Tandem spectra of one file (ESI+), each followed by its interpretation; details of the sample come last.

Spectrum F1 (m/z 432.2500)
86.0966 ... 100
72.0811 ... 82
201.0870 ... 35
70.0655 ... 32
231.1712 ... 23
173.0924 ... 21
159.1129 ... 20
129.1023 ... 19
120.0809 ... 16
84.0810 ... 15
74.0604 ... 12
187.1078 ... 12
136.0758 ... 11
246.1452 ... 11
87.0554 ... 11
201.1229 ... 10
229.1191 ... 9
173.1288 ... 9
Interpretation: Small ions: 120.0809 C8H10N+, 87.0554 C3H7N2O+, 86.0966 C5H12N+, 84.0810 C5H10N+, 74.0604 C3H8NO+, 72.0811 C4H10N+, 70.0655 C4H8N+. Formula candidates: C23H34N3O5+ (100% of fragment height). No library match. Observed at 2.0 min.

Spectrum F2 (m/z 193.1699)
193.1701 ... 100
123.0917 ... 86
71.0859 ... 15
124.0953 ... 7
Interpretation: Tentative composition C12H21N2+. Estimated probability 0.88. Observed at 2.0 min.
Peak assignments: m/z 71.0859 C5H11+; m/z 123.0917 C7H11N2+; m/z 193.1701 C12H21N2+ precursor

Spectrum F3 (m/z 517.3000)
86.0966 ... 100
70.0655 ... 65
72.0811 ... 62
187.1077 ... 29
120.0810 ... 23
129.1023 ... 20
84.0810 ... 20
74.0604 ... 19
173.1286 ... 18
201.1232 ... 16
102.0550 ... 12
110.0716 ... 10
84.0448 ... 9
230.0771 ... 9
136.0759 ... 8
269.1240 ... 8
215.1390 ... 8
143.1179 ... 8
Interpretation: Small ions: 120.0810 C8H10N+, 102.0550 C4H8NO2+, 86.0966 C5H12N+, 84.0810 C5H10N+, 84.0448 C4H6NO+, 74.0604 C3H8NO+, 72.0811 C4H10N+, 70.0655 C4H8N+. No formula scored well. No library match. Observed at 2.0 min.

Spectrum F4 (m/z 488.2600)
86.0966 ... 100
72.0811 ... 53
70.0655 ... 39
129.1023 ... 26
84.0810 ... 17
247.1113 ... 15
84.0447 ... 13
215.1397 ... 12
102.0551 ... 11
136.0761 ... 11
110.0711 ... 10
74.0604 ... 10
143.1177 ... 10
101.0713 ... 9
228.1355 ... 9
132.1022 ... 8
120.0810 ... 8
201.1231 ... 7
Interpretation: Small ions: 136.0761 C8H10NO+, 120.0810 C8H10N+, 110.0711 C5H8N3+, 102.0551 C4H8NO2+, 101.0713 C4H9N2O+, 86.0966 C5H12N+, 84.0810 C5H10N+, 84.0447 C4H6NO+, 74.0604 C3H8NO+, 72.0811 C4H10N+, 70.0655 C4H8N+. Formula candidates: C22H38N3O9+ (100% of fragment height). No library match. Observed at 2.0 min.

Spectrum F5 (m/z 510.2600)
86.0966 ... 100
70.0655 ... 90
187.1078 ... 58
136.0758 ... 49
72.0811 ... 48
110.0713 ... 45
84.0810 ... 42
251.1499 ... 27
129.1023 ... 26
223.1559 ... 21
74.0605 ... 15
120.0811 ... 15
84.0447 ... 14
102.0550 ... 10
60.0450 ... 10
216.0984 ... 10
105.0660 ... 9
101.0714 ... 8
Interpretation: Small ions: 120.0811 C8H10N+, 105.0660 C3H9N2O2+, 102.0550 C4H8NO2+, 101.0714 C4H9N2O+, 86.0966 C5H12N+, 84.0810 C5H10N+, 84.0447 C4H6NO+, 74.0605 C3H8NO+, 72.0811 C4H10N+, 70.0655 C4H8N+, 60.0450 C2H6NO+. Formula candidates: C28H36N3O6+ (98% of fragment height). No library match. Observed at 2.0 min.

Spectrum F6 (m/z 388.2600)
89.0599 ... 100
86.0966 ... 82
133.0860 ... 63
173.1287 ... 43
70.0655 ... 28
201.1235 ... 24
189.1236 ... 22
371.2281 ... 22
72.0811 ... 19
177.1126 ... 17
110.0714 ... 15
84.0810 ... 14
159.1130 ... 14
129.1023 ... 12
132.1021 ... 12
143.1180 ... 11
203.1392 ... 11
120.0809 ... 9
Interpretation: Small ions: 120.0809 C8H10N+, 89.0599 C4H9O2+, 86.0966 C5H12N+, 84.0810 C5H10N+, 72.0811 C4H10N+, 70.0655 C4H8N+. No formula scored well. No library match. Observed at 2.0 min.

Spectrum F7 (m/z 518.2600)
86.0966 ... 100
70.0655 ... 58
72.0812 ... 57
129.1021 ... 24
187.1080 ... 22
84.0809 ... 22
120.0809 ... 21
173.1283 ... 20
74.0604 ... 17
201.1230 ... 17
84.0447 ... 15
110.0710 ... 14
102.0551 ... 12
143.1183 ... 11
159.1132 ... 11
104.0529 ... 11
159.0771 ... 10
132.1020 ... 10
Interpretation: Small ions: 143.1183 C7H15N2O+, 120.0809 C8H10N+, 110.0710 C5H8N3+, 102.0551 C4H8NO2+, 86.0966 C5H12N+, 84.0809 C5H10N+, 84.0447 C4H6NO+, 74.0604 C3H8NO+, 72.0812 C4H10N+, 70.0655 C4H8N+. No formula scored well. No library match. Observed at 2.1 min.

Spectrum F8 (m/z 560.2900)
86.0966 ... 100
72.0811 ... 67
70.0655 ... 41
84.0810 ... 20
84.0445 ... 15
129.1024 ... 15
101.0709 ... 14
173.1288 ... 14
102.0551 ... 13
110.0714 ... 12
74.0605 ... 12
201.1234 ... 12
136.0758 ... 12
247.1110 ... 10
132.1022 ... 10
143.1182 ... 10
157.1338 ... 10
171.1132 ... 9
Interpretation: Small ions: 132.1022 C6H14NO2+, 102.0551 C4H8NO2+, 101.0709 C4H9N2O+, 86.0966 C5H12N+, 84.0810 C5H10N+, 84.0445 C4H6NO+, 74.0605 C3H8NO+, 72.0811 C4H10N+, 70.0655 C4H8N+. No formula scored well. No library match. Observed at 2.1 min.

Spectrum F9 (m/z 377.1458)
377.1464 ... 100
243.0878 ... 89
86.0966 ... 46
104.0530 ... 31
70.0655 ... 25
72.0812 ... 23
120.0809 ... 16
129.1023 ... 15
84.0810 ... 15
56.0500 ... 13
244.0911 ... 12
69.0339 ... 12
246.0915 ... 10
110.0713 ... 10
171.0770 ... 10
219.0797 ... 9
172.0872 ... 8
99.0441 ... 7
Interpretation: [M+H]+ of C17H20N4O6, probably Riboflavin, Cc1cc2nc3c(=O)[nH]c(=O)nc-3n(CC(O)C(O)C(O)CO)c2cc1C. Likely class: Pteridines and derivatives. Estimated probability 0.86. Observed at 2.1 min.
Peak assignments: m/z 56.0500 C3H6N+; m/z 69.0339 C4H5O+; m/z 70.0655 C4H8N+; m/z 72.0812 C4H10N+; m/z 84.0810 C5H10N+; m/z 86.0966 C5H12N+; m/z 99.0441 C5H7O2+; m/z 110.0713 C5H8N3+; m/z 120.0809 C8H10N+; m/z 129.1023 C6H13N2O+; m/z 171.0770 C7H11N2O3+; m/z 172.0872 C10H10N3+; m/z 246.0915 C15H10N4+•; m/z 377.1464 C17H21N4O6+ precursor
Possible structures for C17H20N4O6 [M+H]+ (probability): Riboflavin, Cc1cc2nc3c(=O)[nH]c(=O)nc-3n(CC(O)C(O)C(O)CO)c2cc1C: 0.86; something else: 0.14

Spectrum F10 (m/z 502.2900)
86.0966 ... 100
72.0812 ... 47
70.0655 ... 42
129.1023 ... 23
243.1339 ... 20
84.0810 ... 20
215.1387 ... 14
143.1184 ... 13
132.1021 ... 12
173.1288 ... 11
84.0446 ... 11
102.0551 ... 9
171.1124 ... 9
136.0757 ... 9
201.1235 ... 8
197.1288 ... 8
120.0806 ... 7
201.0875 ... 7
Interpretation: Tentative composition C22H40N5O8+. Estimated probability 0.68. Observed at 2.1 min.
Peak assignments: m/z 70.0655 C4H8N+; m/z 72.0812 C4H10N+; m/z 84.0446 C4H6NO+; m/z 84.0810 C5H10N+; m/z 86.0966 C5H12N+; m/z 102.0551 C4H8NO2+; m/z 120.0806 C8H10N+; m/z 129.1023 C6H13N2O+; m/z 132.1021 C6H14NO2+; m/z 136.0757 C8H10NO+; m/z 143.1184 C7H15N2O+; m/z 171.1124 C8H15N2O2+; m/z 173.1288 C8H17N2O2+; m/z 197.1288 C10H17N2O2+; m/z 201.0875 C8H13N2O4+; m/z 201.1235 C9H17N2O3+; m/z 215.1387 C10H19N2O3+; m/z 243.1339 C11H19N2O4+

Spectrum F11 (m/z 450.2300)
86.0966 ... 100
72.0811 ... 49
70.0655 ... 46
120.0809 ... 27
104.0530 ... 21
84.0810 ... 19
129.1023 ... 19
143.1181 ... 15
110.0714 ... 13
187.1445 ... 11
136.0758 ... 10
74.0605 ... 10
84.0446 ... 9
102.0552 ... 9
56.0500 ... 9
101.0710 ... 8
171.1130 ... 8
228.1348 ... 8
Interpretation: Small ions: 120.0809 C8H10N+, 102.0552 C4H8NO2+, 101.0710 C4H9N2O+, 86.0966 C5H12N+, 84.0810 C5H10N+, 84.0446 C4H6NO+, 74.0605 C3H8NO+, 72.0811 C4H10N+, 70.0655 C4H8N+, 56.0500 C3H6N+. No formula scored well. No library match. Observed at 2.1 min.

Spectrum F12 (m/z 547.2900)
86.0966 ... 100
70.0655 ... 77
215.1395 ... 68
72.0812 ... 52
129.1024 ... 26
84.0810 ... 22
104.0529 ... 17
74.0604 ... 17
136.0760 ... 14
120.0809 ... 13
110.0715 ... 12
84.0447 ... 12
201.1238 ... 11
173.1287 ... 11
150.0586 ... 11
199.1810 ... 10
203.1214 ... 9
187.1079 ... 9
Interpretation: Small ions: 136.0760 C8H10NO+, 120.0809 C8H10N+, 86.0966 C5H12N+, 84.0810 C5H10N+, 84.0447 C4H6NO+, 74.0604 C3H8NO+, 72.0812 C4H10N+, 70.0655 C4H8N+. No formula scored well. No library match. Observed at 2.1 min.

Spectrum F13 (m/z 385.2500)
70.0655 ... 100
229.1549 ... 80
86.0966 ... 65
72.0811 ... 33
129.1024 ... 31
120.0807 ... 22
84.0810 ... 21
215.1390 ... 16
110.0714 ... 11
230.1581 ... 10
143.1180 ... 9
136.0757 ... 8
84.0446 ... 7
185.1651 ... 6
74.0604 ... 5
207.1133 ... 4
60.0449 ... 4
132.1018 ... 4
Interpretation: Small ions: 120.0807 C8H10N+, 86.0966 C5H12N+, 84.0810 C5H10N+, 84.0446 C4H6NO+, 74.0604 C3H8NO+, 72.0811 C4H10N+, 70.0655 C4H8N+. Formula candidates: C23H33N2O3+ (92% of fragment height). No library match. Observed at 2.2 min.

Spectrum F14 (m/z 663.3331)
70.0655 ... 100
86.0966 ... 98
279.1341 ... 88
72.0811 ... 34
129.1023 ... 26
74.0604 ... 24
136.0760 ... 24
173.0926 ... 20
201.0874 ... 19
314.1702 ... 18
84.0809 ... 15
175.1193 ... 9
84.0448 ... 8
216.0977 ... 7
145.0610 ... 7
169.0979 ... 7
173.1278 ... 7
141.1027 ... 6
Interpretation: Small ions: 145.0610 C5H9N2O3+, 141.1027 C7H13N2O+, 136.0760 C8H10NO+, 86.0966 C5H12N+, 84.0809 C5H10N+, 84.0448 C4H6NO+, 74.0604 C3H8NO+, 72.0811 C4H10N+, 70.0655 C4H8N+. Formula candidates: C30H51N2O14+ (94% of fragment height). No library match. Observed at 2.2 min.

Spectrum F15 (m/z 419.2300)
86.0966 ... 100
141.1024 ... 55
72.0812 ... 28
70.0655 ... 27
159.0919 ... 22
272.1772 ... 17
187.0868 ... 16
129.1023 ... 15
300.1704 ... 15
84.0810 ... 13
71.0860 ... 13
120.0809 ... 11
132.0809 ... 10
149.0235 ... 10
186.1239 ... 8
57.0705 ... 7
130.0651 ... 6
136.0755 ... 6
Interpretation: [M+H]+ of C21H30N4O5; a weak lead is CC(C)CC(N)C(=O)NC(Cc1c[nH]c2ccccc12)C(=O)NC(C(=O)O)C(C)O or something close to it. Likely class: Polypeptides. Estimated probability 0.52. Observed at 2.2 min.
Peak assignments: m/z 57.0705 C4H9+; m/z 70.0655 C4H8N+; m/z 71.0860 C5H11+; m/z 72.0812 C4H10N+; m/z 84.0810 C5H10N+; m/z 86.0966 C5H12N+; m/z 120.0809 C8H10N+; m/z 129.1023 C6H13N2O+; m/z 130.0651 C9H8N+; m/z 132.0809 C9H10N+; m/z 136.0755 C8H10NO+; m/z 141.1024 C7H13N2O+; m/z 149.0235 C8H5O3+; m/z 159.0919 C10H11N2+; m/z 186.1239 C8H16N3O2+; m/z 187.0868 C11H11N2O+; m/z 300.1704 C17H22N3O2+
Possible structures for C21H30N4O5 [M+H]+ (probability): CCC(C)C(N)C(=O)NC(Cc1c[nH]c2ccccc12)C(=O)NC(C(=O)O)C(C)O: 0.06; CC(C)CC(N)C(=O)NC(Cc1c[nH]c2ccccc12)C(=O)NC(C(=O)O)C(C)O: 0.05; something else: 0.89

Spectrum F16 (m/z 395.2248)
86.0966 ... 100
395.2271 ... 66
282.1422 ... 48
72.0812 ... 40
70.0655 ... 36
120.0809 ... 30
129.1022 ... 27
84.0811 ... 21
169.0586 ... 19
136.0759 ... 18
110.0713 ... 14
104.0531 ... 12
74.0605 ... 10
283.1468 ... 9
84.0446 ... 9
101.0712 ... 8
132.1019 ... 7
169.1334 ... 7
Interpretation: Tentative composition C17H32N4NaO5+. Estimated probability 0.69. Observed at 2.2 min.
Peak assignments: m/z 70.0655 C4H8N+; m/z 72.0812 C4H10N+; m/z 74.0605 C3H8NO+; m/z 84.0446 C4H6NO+; m/z 84.0811 C5H10N+; m/z 86.0966 C5H12N+; m/z 101.0712 C4H9N2O+; m/z 110.0713 C5H8N3+; m/z 120.0809 C8H10N+; m/z 129.1022 C6H13N2O+; m/z 132.1019 C6H14NO2+; m/z 136.0759 C8H10NO+; m/z 169.0586 C5H10N2NaO3+; m/z 169.1334 C9H17N2O+; m/z 282.1422 C11H21N3NaO4+; m/z 395.2271 C17H32N4NaO5+ precursor

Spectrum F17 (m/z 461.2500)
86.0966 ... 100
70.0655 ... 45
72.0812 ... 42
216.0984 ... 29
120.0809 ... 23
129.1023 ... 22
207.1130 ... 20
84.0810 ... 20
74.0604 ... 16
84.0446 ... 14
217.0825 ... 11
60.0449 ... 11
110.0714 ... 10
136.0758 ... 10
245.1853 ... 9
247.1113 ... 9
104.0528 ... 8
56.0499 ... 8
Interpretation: Small ions: 120.0809 C8H10N+, 86.0966 C5H12N+, 84.0810 C5H10N+, 84.0446 C4H6NO+, 74.0604 C3H8NO+, 72.0812 C4H10N+, 70.0655 C4H8N+, 60.0449 C2H6NO+, 56.0499 C3H6N+. Formula candidates: C21H37N2O9+ (93% of fragment height). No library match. Observed at 2.2 min.

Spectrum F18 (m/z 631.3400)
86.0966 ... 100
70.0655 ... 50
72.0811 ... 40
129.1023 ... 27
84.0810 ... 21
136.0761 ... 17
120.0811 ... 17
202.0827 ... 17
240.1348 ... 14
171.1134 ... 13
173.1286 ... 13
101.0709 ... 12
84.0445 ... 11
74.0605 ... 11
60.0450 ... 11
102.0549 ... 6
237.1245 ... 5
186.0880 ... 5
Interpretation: Likely formula C26H46N8O10 ([M+H]+, ion C26H47N8O10+). This scan alone may not settle the call. Estimated probability 0.80. Observed at 2.2 min.
Peak assignments: m/z 60.0450 C2H6NO+; m/z 70.0655 C4H8N+; m/z 72.0811 C4H10N+; m/z 74.0605 C3H8NO+; m/z 84.0445 C4H6NO+; m/z 84.0810 C5H10N+; m/z 86.0966 C5H12N+; m/z 101.0709 C4H9N2O+; m/z 102.0549 C4H8NO2+; m/z 120.0811 C8H10N+; m/z 129.1023 C6H13N2O+; m/z 136.0761 C8H10NO+; m/z 171.1134 C8H15N2O2+; m/z 173.1286 C8H17N2O2+; m/z 186.0880 C7H12N3O3+; m/z 237.1245 C12H17N2O3+; m/z 240.1348 C11H18N3O3+

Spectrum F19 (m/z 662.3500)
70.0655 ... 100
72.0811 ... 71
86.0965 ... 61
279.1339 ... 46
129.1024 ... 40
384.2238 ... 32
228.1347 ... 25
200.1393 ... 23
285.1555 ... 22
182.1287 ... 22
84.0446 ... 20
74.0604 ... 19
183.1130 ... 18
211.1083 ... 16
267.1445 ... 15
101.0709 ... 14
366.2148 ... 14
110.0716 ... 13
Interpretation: Likely formula C31H47N7O9 ([M+H]+, ion C31H48N7O9+). Estimated probability 0.86. Observed at 2.3 min.
Peak assignments: m/z 70.0655 C4H8N+; m/z 72.0811 C4H10N+; m/z 74.0604 C3H8NO+; m/z 84.0446 C4H6NO+; m/z 86.0965 C5H12N+; m/z 101.0709 C4H9N2O+; m/z 110.0716 C5H8N3+; m/z 129.1024 C6H13N2O+; m/z 182.1287 C9H16N3O+; m/z 183.1130 C9H15N2O2+; m/z 200.1393 C9H18N3O2+; m/z 211.1083 C10H15N2O3+; m/z 228.1347 C10H18N3O3+; m/z 279.1339 C14H19N2O4+
Possible structures for C31H47N7O9 [M+H]+ (probability): CC(C)C(NC(=O)C(N)CCC(N)=O)C(=O)NCC(=O)NC(C(=O)N1CCCC1C(=O)NC(Cc1ccc(O)cc1)C(=O)O)C(C)C (in silico): 0.19; something else: 0.81

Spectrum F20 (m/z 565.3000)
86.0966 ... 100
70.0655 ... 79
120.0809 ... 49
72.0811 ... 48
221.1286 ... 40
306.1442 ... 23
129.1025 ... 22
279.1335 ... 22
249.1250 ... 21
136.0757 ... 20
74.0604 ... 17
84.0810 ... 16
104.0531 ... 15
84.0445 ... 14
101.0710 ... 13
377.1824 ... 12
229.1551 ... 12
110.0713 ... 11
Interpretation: Small ions: 120.0809 C8H10N+, 101.0710 C4H9N2O+, 86.0966 C5H12N+, 84.0810 C5H10N+, 84.0445 C4H6NO+, 74.0604 C3H8NO+, 72.0811 C4H10N+, 70.0655 C4H8N+. No formula scored well. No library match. Observed at 2.3 min.

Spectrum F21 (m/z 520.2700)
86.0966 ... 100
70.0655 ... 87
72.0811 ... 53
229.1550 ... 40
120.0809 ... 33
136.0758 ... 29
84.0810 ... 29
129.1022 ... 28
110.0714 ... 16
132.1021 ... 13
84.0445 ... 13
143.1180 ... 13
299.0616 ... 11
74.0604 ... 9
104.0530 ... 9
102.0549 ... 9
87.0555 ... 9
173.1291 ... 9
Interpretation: Small ions: 120.0809 C8H10N+, 102.0549 C4H8NO2+, 87.0555 C3H7N2O+, 86.0966 C5H12N+, 84.0810 C5H10N+, 84.0445 C4H6NO+, 74.0604 C3H8NO+, 72.0811 C4H10N+, 70.0655 C4H8N+. No formula scored well. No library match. Observed at 2.3 min.

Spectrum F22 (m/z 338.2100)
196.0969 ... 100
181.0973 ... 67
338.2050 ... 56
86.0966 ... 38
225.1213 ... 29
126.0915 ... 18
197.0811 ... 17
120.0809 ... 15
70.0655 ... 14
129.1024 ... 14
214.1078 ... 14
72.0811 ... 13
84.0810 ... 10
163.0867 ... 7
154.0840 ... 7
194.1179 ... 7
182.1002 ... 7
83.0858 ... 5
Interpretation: Small ions: 120.0809 C8H10N+, 86.0966 C5H12N+, 84.0810 C5H10N+, 83.0858 C6H11+, 72.0811 C4H10N+, 70.0655 C4H8N+. No formula scored well. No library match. Observed at 2.3 min.

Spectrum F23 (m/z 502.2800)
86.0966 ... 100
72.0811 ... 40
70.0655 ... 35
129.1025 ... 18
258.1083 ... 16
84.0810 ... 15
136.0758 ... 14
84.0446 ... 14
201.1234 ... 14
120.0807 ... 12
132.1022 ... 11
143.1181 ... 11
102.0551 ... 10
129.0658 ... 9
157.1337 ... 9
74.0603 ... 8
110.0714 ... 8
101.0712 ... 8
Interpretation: Small ions: 129.0658 C5H9N2O2+, 120.0807 C8H10N+, 102.0551 C4H8NO2+, 101.0712 C4H9N2O+, 86.0966 C5H12N+, 84.0810 C5H10N+, 84.0446 C4H6NO+, 74.0603 C3H8NO+, 72.0811 C4H10N+, 70.0655 C4H8N+. No formula scored well. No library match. Observed at 2.3 min.

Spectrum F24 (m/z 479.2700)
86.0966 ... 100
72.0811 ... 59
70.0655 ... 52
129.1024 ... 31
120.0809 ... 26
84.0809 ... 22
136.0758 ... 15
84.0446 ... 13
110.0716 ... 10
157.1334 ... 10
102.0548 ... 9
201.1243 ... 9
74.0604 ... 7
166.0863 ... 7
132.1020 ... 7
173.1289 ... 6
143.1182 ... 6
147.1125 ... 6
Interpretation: Tentative composition C20H39N4O9+. Another ion of the same compound would help confirm this. Estimated probability 0.80. Observed at 2.3 min.
Peak assignments: m/z 70.0655 C4H8N+; m/z 72.0811 C4H10N+; m/z 74.0604 C3H8NO+; m/z 84.0446 C4H6NO+; m/z 84.0809 C5H10N+; m/z 86.0966 C5H12N+; m/z 102.0548 C4H8NO2+; m/z 110.0716 C5H8N3+; m/z 120.0809 C8H10N+; m/z 129.1024 C6H13N2O+; m/z 132.1020 C6H14NO2+; m/z 136.0758 C8H10NO+; m/z 143.1182 C7H15N2O+; m/z 147.1125 C6H15N2O2+; m/z 157.1334 C8H17N2O+; m/z 166.0863 C9H12NO2+; m/z 173.1289 C8H17N2O2+; m/z 201.1243 C9H17N2O3+

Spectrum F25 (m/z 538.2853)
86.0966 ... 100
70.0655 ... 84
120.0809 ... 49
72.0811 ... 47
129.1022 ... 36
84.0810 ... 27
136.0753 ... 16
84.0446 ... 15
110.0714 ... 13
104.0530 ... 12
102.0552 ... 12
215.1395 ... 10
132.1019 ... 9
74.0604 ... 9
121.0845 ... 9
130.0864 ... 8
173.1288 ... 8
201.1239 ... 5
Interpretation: Tentative composition C25H40N5O8+. Another ion of the same compound would help confirm this. Estimated probability 0.62. Observed at 2.3 min.
Peak assignments: m/z 70.0655 C4H8N+; m/z 72.0811 C4H10N+; m/z 74.0604 C3H8NO+; m/z 84.0446 C4H6NO+; m/z 84.0810 C5H10N+; m/z 86.0966 C5H12N+; m/z 102.0552 C4H8NO2+; m/z 110.0714 C5H8N3+; m/z 120.0809 C8H10N+; m/z 129.1022 C6H13N2O+; m/z 130.0864 C6H12NO2+; m/z 132.1019 C6H14NO2+; m/z 136.0753 C8H10NO+; m/z 173.1288 C8H17N2O2+; m/z 201.1239 C9H17N2O3+; m/z 215.1395 C10H19N2O3+

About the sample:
Sample origin: Rattus norvegicus
Mass spectrometer: Q Exactive
Sample: material: feces
Title: ONR RatStudy
Keywords: Sleep Deprivation
MassIVE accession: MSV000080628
